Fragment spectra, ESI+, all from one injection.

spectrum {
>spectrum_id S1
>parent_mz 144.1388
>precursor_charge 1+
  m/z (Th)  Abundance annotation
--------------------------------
   70.0659        8.0 C4H8N+ loss of C4H10O
   72.0815       15.9 C4H10N+ loss of C4H8O
   84.9604        9.1
   86.0975        3.5 C5H12N+ loss of C3H6O
   88.0400        7.5
   98.0608       16.2
   98.0970       15.9 C6H12N+ loss of C2H6O
  100.1128       12.2 C6H14N+ loss of C2H4O
  108.0390        3.3
  144.1386      100.0 C8H18NO+ precursor
}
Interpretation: Likely formula C8H17NO ([M+H]+, ion C8H18NO+). Estimated probability 0.91. tR 0.6 min.

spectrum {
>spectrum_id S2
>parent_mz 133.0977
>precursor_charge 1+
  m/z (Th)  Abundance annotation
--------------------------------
   70.0659      100.0 C4H8N+ loss of CH5NO2
   87.1004       12.3
  115.0871        8.2 C5H11N2O+ loss of H2O
  116.0711       51.2 C5H10NO2+ loss of NH3
}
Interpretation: Likely Ornithine, NCCCC(N)C(=O)O (C5H12N2O2, [M+H]+). Class: Carboxylic acids and derivatives. Estimated probability 0.83. tR 0.6 min.
Structure candidates for C5H12N2O2 [M+H]+, most likely first: Ornithine, NCCCC(N)C(=O)O 83% | none of these 17%

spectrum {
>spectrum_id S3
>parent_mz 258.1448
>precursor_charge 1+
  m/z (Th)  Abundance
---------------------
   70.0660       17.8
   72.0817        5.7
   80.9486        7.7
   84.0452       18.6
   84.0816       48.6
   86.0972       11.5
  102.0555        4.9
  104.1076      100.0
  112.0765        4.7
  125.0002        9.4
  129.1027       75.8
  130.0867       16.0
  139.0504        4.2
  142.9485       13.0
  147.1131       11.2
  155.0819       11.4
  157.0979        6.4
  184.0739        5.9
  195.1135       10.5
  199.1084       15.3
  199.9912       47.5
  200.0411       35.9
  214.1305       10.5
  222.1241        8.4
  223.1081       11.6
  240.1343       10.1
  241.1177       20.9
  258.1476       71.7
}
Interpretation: Formula candidates: C11H20N3O4+ (66% of fragment height). If right, neutral C11H19N3O4, [M+H]+. Assuming C11H20N3O4+: fragments: 240.1343 C11H18N3O3+, 223.1081 C11H15N2O3+, 222.1241 C11H16N3O2+, 199.1084 C9H15N2O3+, 195.1135 C10H15N2O2+, 157.0979 C7H13N2O2+, 155.0819 C7H11N2O2+, 147.1131 C6H15N2O2+, 139.0504 C6H7N2O2+, 130.0867 C6H12NO2+, 129.1027 C6H13N2O+, 112.0765 C6H10NO+, 104.1076 C5H14NO+, 102.0555 C4H8NO2+, 86.0972 C5H12N+, 84.0816 C5H10N+, 84.0452 C4H6NO+, 72.0817 C4H10N+, 70.0660 C4H8N+. Neutral losses: NH3 to 241.1177, H2O to 240.1343, H2O + NH3 to 223.1081, C5H7NO3 to 129.1027. tR 0.7 min.

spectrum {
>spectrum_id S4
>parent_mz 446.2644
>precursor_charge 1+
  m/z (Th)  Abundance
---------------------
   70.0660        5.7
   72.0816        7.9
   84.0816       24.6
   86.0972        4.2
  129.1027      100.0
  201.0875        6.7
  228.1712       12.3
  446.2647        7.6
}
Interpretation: By mass alone: 129.1027 C6H13N2O+, 84.0816 C5H10N+. Often a marker: 84.0816 (lysine or pipecolate immonium); isomers are possible. tR 0.7 min.

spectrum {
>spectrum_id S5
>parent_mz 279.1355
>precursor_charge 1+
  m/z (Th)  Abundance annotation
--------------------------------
   70.0660       52.2   C4H8N+
   72.0817        5.1  C4H10N+
   84.0816       10.9  C5H10N+
   86.0972        6.5  C5H12N+
   91.0548        4.1    C7H7+
  115.0870        4.3 C5H11N2O+
  116.0712      100.0 C5H10NO2+
  119.0497        5.7   C8H7O+
  129.1026        6.5 C6H13N2O+
  133.0976       11.6 C5H13N2O2+
  136.0761       87.3 C8H10NO+
  147.1130        4.6 C6H15N2O2+
  164.9304       19.4
  279.1341       13.4 C14H19N2O4+ precursor
}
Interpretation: Likely tyrosyl-proline, NC(Cc1ccc(O)cc1)C(=O)N1CCCC1C(=O)O or a close isomer (C14H18N2O4, [M+H]+). Class: Carboxylic acids and derivatives. Estimated probability 0.76. tR 0.7 min.
Structure candidates for C14H18N2O4 [M+H]+, most likely first: tyrosyl-proline, NC(Cc1ccc(O)cc1)C(=O)N1CCCC1C(=O)O 76% | none of these 24%

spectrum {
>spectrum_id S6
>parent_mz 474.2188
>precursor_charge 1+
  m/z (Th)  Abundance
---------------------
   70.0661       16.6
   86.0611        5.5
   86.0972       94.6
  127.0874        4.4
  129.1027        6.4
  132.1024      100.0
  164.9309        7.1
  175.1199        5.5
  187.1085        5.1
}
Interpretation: By mass alone: 132.1024 C6H14NO2+, 129.1027 C6H13N2O+, 86.0972 C5H12N+. Often a marker: 86.0972 (leucine or isoleucine immonium); isomers are possible. tR 0.8 min.

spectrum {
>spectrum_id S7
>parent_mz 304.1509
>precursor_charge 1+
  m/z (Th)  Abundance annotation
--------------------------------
   70.0660       35.8   C4H8N+
   72.0816      100.0  C4H10N+
   84.0452       11.4  C4H6NO+
   86.0972       85.9  C5H12N+
  102.0554        8.3 C4H8NO2+
  110.0718       13.0  C5H8N3+
  127.0505       12.5 C5H7N2O2+
  127.0871       22.4 C6H11N2O+
  129.1026       48.7 C6H13N2O+
  130.0504       13.9 C5H8NO3+
  132.1024       18.0 C6H14NO2+
  133.0615       12.7 C4H9N2O3+
  143.1183       83.1 C7H15N2O+
  144.1217        8.2
  147.0768        9.1 C5H11N2O3+
  148.0608       25.7 C5H10NO4+
  155.0818        9.9 C7H11N2O2+
  157.0975        9.0 C7H13N2O2+
  157.1340       11.6 C8H17N2O+
  171.1134       16.3 C8H15N2O2+
  171.1496       12.9 C9H19N2O+
  183.1131       28.0 C9H15N2O2+
  187.0730       10.4
  187.1440        9.4 C9H19N2O2+
  201.1237       25.9 C9H17N2O3+
  205.0823        7.7 C7H13N2O5+ loss of C5H9NO
  211.1081        8.8 C10H15N2O3+ loss of C2H7NO3
  304.1530       10.6 C12H22N3O6+ precursor
}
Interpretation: Tentatively Val-Gly-Glu, CC(C)C(N)C(=O)NCC(=O)NC(CCC(=O)O)C(=O)O or a related isomer (C12H21N3O6, [M+H]+). Estimated probability 0.52. tR 0.8 min.
Structure candidates for C12H21N3O6 [M+H]+, most likely first: Val-Gly-Glu, CC(C)C(N)C(=O)NCC(=O)NC(CCC(=O)O)C(=O)O 43% | Gly-Val-Glu, CC(C)C(NC(=O)CN)C(=O)NC(CCC(=O)O)C(=O)O 3% | none of these 54%

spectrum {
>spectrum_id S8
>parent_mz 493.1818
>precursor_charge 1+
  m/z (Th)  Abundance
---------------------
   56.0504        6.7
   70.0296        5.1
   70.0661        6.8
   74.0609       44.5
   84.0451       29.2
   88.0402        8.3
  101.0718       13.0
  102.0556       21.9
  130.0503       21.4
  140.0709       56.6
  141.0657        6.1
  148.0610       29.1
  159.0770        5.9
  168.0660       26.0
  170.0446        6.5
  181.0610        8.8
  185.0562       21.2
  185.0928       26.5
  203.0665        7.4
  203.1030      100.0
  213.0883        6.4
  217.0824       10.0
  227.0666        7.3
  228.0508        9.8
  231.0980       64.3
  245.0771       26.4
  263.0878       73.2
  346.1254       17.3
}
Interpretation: By mass alone: 168.0660 C8H10NO3+, 159.0770 C6H11N2O3+, 148.0610 C5H10NO4+, 140.0709 C7H10NO2+, 130.0503 C5H8NO3+, 102.0556 C4H8NO2+, 101.0718 C4H9N2O+, 84.0451 C4H6NO+. Often a marker: 84.0451 (glutamate or glutamine fragment); isomers are possible. tR 0.8 min.

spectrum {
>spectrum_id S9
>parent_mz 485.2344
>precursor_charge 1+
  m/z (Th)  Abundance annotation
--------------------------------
   70.0660       81.1   C4H8N+
   84.0815        4.2  C5H10N+
   86.0608       19.1  C4H8NO+
   86.0972        4.4  C5H12N+
  101.0716        4.8 C4H9N2O+
  110.0719        5.0  C5H8N3+
  127.0870       36.5 C6H11N2O+
  129.1027        6.4 C6H13N2O+
  143.0819       10.3 C6H11N2O2+
  155.0818       29.0 C7H11N2O2+
  171.0768       18.8 C7H11N2O3+
  187.1081      100.0 C8H15N2O3+
  203.1030       16.9
  242.1142        4.1 C10H16N3O4+
  244.1295       15.7 C10H18N3O4+
  260.1244        7.0 C10H18N3O5+
  357.1776       55.0 C15H25N4O6+
}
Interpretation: Ion formula probably C18H34N6NaO8+. Another ion of the same compound would help confirm this. Estimated probability 0.88. tR 0.9 min.

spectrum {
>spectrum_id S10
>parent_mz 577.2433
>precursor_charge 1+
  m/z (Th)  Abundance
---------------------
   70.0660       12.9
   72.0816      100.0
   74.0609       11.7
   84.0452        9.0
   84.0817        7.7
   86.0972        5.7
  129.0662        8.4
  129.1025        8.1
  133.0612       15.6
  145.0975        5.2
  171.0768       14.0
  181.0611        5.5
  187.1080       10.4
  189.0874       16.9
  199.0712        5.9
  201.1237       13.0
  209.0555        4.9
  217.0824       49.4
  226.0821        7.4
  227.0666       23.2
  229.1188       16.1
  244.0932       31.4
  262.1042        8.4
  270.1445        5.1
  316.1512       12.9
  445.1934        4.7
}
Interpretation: By mass alone: 171.0768 C7H11N2O3+, 145.0975 C6H13N2O2+, 129.1025 C6H13N2O+, 129.0662 C5H9N2O2+, 86.0972 C5H12N+, 84.0452 C4H6NO+. tR 0.9 min.

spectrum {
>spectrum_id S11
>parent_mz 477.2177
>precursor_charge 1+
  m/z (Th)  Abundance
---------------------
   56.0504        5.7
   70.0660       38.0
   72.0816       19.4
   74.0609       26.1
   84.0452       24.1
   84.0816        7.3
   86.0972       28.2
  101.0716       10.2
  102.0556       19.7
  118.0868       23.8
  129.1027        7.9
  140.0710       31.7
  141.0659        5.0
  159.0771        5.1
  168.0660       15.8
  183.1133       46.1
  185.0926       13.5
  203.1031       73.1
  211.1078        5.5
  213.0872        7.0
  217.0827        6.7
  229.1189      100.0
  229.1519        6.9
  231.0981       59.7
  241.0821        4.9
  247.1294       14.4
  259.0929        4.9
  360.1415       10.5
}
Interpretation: By mass alone: 168.0660 C8H10NO3+, 159.0771 C6H11N2O3+, 140.0710 C7H10NO2+, 129.1027 C6H13N2O+, 118.0868 C5H12NO2+, 102.0556 C4H8NO2+, 101.0716 C4H9N2O+, 86.0972 C5H12N+, 84.0816 C5H10N+, 84.0452 C4H6NO+. Often a marker: 86.0972 (leucine or isoleucine immonium), 84.0452 (glutamate or glutamine fragment); isomers are possible. tR 1.2 min.

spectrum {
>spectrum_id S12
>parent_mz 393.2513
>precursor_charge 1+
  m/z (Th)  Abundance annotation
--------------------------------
   72.0816        7.2  C4H10N+
   84.0816       19.1  C5H10N+
   86.0608       20.6  C4H8NO+
  120.0813        9.7  C8H10N+
  129.1027      100.0 C6H13N2O+
  177.1026        7.0 C10H13N2O+
  189.0874       49.2 C7H13N2O4+
  228.1712       10.8 C11H22N3O2+
  294.1819        5.1 C15H24N3O3+ loss of C5H9NO
  393.2506        4.4 C20H33N4O4+ precursor
}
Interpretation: Likely Val-Lys-Phe, CC(C)C(N)C(=O)NC(CCCCN)C(=O)NC(Cc1ccccc1)C(=O)O or a close isomer (C20H32N4O4, [M+H]+). Class: Polypeptides. Estimated probability 0.71. tR 1.4 min.
Structure candidates for C20H32N4O4 [M+H]+, most likely first: Val-Lys-Phe, CC(C)C(N)C(=O)NC(CCCCN)C(=O)NC(Cc1ccccc1)C(=O)O 71% | none of these 29%

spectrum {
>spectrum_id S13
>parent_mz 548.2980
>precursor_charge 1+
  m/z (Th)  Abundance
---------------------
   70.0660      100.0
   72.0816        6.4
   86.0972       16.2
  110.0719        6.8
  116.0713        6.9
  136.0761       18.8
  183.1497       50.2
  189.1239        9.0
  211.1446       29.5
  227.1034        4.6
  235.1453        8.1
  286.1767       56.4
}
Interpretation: By mass alone: 136.0761 C8H10NO+, 116.0713 C5H10NO2+, 110.0719 C5H8N3+, 86.0972 C5H12N+. Often a marker: 136.0761 (tyrosine immonium), 86.0972 (leucine or isoleucine immonium); isomers are possible. tR 4.0 min.

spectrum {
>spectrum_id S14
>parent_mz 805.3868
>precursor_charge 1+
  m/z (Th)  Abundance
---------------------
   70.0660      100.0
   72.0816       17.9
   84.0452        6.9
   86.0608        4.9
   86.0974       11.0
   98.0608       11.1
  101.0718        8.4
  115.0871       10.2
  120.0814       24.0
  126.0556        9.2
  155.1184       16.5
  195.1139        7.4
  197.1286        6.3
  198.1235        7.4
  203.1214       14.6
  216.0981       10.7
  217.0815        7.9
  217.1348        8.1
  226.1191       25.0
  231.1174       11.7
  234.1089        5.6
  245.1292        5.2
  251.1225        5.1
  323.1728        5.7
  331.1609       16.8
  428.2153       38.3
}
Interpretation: By mass alone: 155.1184 C8H15N2O+, 126.0556 C6H8NO2+, 120.0814 C8H10N+, 115.0871 C5H11N2O+, 98.0608 C5H8NO+, 84.0452 C4H6NO+. Often a marker: 120.0814 (phenylalanine immonium); isomers are possible. tR 4.9 min.

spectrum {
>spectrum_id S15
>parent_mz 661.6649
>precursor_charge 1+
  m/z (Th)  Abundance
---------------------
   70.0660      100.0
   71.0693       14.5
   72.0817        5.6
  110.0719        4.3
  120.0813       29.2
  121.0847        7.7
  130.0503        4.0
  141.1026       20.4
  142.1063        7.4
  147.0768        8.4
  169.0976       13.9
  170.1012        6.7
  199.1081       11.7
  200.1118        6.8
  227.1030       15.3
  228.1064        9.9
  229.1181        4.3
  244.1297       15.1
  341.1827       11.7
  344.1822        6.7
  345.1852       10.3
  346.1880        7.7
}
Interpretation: By mass alone: 169.0976 C8H13N2O2+, 147.0768 C5H11N2O3+, 141.1026 C7H13N2O+, 120.0813 C8H10N+. Often a marker: 120.0813 (phenylalanine immonium); isomers are possible. tR 5.2 min.

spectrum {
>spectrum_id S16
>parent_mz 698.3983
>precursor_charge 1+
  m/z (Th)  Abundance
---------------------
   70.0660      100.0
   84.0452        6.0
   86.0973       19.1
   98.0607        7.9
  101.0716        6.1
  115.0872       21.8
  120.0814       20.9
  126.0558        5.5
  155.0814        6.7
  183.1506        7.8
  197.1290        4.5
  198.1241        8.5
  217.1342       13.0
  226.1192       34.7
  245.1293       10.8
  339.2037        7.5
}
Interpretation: By mass alone: 126.0558 C6H8NO2+, 120.0814 C8H10N+, 115.0872 C5H11N2O+, 101.0716 C4H9N2O+, 98.0607 C5H8NO+, 86.0973 C5H12N+, 84.0452 C4H6NO+. Often a marker: 120.0814 (phenylalanine immonium), 86.0973 (leucine or isoleucine immonium); isomers are possible. tR 5.2 min.

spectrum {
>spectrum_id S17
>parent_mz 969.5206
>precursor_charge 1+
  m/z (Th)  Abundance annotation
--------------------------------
   70.0660      100.0   C4H8N+
   71.0697        6.1
   72.0817       14.5  C4H10N+
   86.0972       29.8  C5H12N+
  101.0719        4.4 C4H9N2O+
  110.0723       10.6  C5H8N3+
  120.0817        7.9  C8H10N+
  127.0876        5.4 C6H11N2O+
  155.0816       22.9 C7H11N2O2+
  183.1135        4.2 C9H15N2O2+
  183.1497        7.1 C10H19N2O+
  211.1085        4.5 C10H15N2O3+
  217.1359        7.0
  226.1196        7.3 C10H16N3O3+
  228.1347       20.5 C10H18N3O3+
  229.1552       41.1 C11H21N2O3+
  230.1580       14.6
  235.1194        6.8 C11H15N4O2+
  256.1310        6.1
  284.1251       32.9 C12H18N3O5+
  369.2125        5.3
  397.2119        5.8
}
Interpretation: Ion formula probably C45H69N12O12+. Estimated probability 0.90. tR 5.2 min.

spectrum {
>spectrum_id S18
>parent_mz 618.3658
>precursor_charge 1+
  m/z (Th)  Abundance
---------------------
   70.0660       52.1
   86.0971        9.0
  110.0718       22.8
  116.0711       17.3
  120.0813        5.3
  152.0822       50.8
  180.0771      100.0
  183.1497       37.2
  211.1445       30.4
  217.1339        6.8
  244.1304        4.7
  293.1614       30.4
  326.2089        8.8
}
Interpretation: By mass alone: 152.0822 C7H10N3O+, 120.0813 C8H10N+, 116.0711 C5H10NO2+, 110.0718 C5H8N3+, 86.0971 C5H12N+. Often a marker: 110.0718 (histidine immonium); isomers are possible. tR 5.6 min.

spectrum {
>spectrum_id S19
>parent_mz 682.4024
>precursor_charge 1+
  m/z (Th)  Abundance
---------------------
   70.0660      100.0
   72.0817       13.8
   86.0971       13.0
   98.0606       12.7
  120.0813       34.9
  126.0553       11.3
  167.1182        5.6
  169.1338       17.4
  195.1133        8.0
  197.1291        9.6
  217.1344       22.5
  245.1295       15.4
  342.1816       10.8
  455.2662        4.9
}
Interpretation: By mass alone: 169.1338 C9H17N2O+, 167.1182 C9H15N2O+, 126.0553 C6H8NO2+, 120.0813 C8H10N+, 98.0606 C5H8NO+, 86.0971 C5H12N+. Often a marker: 120.0813 (phenylalanine immonium); isomers are possible. tR 5.6 min.

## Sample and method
Source: Bifidobacterium longum
Instrument: Q Exactive
Preparation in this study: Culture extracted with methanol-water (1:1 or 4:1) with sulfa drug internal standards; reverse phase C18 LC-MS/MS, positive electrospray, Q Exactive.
Run details: method: C18 reverse phase, positive ESI, Q Exactive; time: 24 h; strain: ATCC 15697; extract: methanol-water 1:1; treatment: chemical mixture added
Data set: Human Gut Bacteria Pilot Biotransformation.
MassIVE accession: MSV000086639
